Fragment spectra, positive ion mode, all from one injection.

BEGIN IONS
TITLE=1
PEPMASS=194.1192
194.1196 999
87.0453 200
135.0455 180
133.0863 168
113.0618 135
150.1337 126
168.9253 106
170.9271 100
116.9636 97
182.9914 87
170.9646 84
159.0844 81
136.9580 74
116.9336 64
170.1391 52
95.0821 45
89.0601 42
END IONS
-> Precursor loses H2O + NH3 to 159.0844. By mass alone: 89.0601 C4H9O2+, 87.0453 C4H7O2+. Often a marker: 89.0601 (polyethylene glycol unit); isomers are possible. No formula scored well. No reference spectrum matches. It comes off at 1.3 min.

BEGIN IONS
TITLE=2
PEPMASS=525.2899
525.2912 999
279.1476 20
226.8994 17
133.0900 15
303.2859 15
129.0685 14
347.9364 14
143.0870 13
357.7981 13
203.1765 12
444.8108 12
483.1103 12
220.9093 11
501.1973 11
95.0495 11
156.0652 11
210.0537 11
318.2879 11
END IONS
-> Tentative composition C22H46NaO12+. A better scan would help confirm this. It comes off at 0.6 min.

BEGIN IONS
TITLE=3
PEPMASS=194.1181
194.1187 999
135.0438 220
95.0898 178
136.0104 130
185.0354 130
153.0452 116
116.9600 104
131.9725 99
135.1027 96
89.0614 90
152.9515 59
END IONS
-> Tentative composition C11H16NO2+. It comes off at 2.2 min.

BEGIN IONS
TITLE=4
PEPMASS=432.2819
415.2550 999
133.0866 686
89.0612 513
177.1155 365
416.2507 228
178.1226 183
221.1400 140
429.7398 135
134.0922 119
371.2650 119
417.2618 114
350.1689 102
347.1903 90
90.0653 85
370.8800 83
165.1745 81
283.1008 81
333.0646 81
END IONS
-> Tentative composition C18H42NO10+. A better scan would help confirm this. Confidence 0.80. It comes off at 0.8 min.
Peaks:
  89.0612 C4H9O2+
  133.0866 C6H13O3+
  177.1155 C11H15NO+•
  221.1400 C10H21O5+
  415.2550 C18H39O10+ (NH3 lost)
  416.2507 C17H38NO10+ (CH4 lost)

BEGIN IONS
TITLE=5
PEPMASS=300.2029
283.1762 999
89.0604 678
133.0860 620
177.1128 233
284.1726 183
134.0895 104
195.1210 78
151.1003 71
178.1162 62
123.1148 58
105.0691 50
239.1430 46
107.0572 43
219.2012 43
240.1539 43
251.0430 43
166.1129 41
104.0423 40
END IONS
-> Likely Hexaethylene glycol, OCCOCCOCCOCCOCCOCCO (C12H26O7, [M+NH4]+). Confidence 0.88. It comes off at 2.2 min.
Candidates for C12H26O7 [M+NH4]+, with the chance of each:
  Hexaethylene glycol, OCCOCCOCCOCCOCCOCCO, p=0.88
  not listed, p=0.12
Peaks:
  89.0604 C4H9O2+ (piece *CCOCCO)
  133.0860 C6H13O3+ (piece *CCOCCOCCO)
  283.1762 C12H27O7+ (NH3 lost)
  284.1726 C11H26NO7+ (CH4 lost)

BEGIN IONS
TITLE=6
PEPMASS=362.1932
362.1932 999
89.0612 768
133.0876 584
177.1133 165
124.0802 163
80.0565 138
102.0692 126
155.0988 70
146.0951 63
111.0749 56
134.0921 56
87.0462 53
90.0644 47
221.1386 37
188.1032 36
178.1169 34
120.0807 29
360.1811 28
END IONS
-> By mass alone: 133.0876 C6H13O3+, 89.0612 C4H9O2+. Often a marker: 133.0876 (polyethylene glycol unit), 89.0612 (polyethylene glycol unit); isomers are possible. No formula scored well. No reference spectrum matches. It comes off at 2.7 min.

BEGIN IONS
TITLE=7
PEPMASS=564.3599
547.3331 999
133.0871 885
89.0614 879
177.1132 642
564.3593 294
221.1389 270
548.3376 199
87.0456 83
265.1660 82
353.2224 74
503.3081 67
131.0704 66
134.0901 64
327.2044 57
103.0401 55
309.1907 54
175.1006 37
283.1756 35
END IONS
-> C24H50O13, seen as [M+NH4]+; assigned to dodecaethylene glycol, OCCOCCOCCOCCOCCOCCOCCOCCOCCOCCOCCOCCO. Confidence 0.97. It comes off at 2.6 min.
Candidates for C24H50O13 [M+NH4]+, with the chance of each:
  dodecaethylene glycol, OCCOCCOCCOCCOCCOCCOCCOCCOCCOCCOCCOCCO, p=0.97
  not listed, p=0.03
Peaks:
  87.0456 C4H7O2+
  89.0614 C4H9O2+ (piece *CCOCCO)
  103.0401 C4H7O3+
  131.0704 C6H11O3+
  133.0871 C6H13O3+ (piece *CCOCCOCCO)
  177.1132 C8H17O4+ (piece *CCOCCOCCOCCO)
  221.1389 C10H21O5+ (piece *CCOCCOCCOCCOCCO)
  265.1660 C12H25O6+ (piece *CCOCCOCCOCCOCCOCCO)
  327.2044 C14H31O8+ (piece *OCCOCCOCCOCCOCCOCCOCCO)
  503.3081 C22H47O12+ (piece *OCCOCCOCCOCCOCCOCCOCCOCCOCCOCCOCCO)
  564.3593 C24H54NO13+ (precursor)

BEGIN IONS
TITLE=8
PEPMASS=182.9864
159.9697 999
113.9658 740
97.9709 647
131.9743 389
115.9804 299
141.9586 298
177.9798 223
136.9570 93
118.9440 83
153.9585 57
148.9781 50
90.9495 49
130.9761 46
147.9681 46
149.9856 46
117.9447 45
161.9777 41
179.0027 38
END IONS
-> Reads as inorganic or metal-containing ion. Confidence 0.80. It comes off at 2.0 min.

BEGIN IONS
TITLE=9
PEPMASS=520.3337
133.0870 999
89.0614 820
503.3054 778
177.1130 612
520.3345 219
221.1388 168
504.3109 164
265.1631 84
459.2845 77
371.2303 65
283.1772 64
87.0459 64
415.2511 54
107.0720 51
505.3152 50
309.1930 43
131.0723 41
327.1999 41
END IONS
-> Likely undecaethylene glycol, OCCOCCOCCOCCOCCOCCOCCOCCOCCOCCOCCO (C22H46O12, [M+NH4]+). Confidence 0.85. It comes off at 2.5 min.
Candidates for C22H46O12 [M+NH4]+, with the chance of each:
  undecaethylene glycol, OCCOCCOCCOCCOCCOCCOCCOCCOCCOCCOCCO, p=0.85
  not listed, p=0.15
Peaks:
  89.0614 C4H9O2+ (piece *CCOCCO)
  107.0720 C4H11O3+ (piece *OCCOCCO)
  131.0723 C6H11O3+
  133.0870 C6H13O3+ (piece *CCOCCOCCO)
  177.1130 C8H17O4+ (piece *CCOCCOCCOCCO)
  221.1388 C10H21O5+ (piece *CCOCCOCCOCCOCCO)
  283.1772 C12H27O7+ (piece *OCCOCCOCCOCCOCCOCCO)
  371.2303 C16H35O9+ (piece *OCCOCCOCCOCCOCCOCCOCCOCCO)
  459.2845 C20H43O11+ (piece *OCCOCCOCCOCCOCCOCCOCCOCCOCCOCCO)
  520.3345 C22H50NO12+ (precursor)

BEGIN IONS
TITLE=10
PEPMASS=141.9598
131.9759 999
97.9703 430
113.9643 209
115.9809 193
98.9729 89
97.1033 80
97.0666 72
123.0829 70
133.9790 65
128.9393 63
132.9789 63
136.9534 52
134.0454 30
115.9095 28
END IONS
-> Reads as inorganic or metal-containing ion. Confidence 0.80. It comes off at 0.7 min.

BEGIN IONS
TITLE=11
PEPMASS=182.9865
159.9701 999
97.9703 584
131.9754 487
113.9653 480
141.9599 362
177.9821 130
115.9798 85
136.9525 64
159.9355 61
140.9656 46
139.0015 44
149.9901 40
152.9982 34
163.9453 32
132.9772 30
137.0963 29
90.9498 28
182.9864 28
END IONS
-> Reads as inorganic or metal-containing ion. Confidence 0.80. It comes off at 1.3 min.

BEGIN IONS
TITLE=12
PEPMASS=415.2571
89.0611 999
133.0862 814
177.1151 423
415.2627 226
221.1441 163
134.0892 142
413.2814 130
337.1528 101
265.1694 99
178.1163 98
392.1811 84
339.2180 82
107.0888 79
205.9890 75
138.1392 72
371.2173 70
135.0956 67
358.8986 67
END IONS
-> By mass alone: 89.0611 C4H9O2+. Often a marker: 89.0611 (polyethylene glycol unit); isomers are possible. No formula scored well. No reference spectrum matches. It comes off at 0.7 min.

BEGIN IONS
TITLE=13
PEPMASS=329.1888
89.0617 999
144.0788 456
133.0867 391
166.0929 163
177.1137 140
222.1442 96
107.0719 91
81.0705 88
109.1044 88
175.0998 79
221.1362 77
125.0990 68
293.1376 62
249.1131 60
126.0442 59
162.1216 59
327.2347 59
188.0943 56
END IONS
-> By mass alone: 107.0719 C4H11O3+, 81.0705 C6H9+. No formula scored well. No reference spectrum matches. It comes off at 2.6 min.

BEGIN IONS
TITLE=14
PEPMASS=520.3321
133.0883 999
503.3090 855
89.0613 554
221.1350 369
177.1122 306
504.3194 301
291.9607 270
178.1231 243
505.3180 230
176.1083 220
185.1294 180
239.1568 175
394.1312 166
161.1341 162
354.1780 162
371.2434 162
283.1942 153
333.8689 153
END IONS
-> Tentative composition C22H50NO12+. It comes off at 0.9 min.

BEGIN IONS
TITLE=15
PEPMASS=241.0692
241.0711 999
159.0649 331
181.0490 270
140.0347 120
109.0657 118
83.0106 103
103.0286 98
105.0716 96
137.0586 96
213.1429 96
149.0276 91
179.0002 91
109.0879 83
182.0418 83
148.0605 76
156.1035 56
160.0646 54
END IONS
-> Precursor loses C2H4O2 to 181.0490. No formula scored well. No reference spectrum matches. It comes off at 2.5 min.

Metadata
Organism or sample type: Homo sapiens
Acquired on: maXis
Extract: 90% ethanol
Material: feces (swab extract)
Method: RP C18 LC-MS/MS positive, maXis qTOF
Dataset: AMG 500 antibiotics 09222016
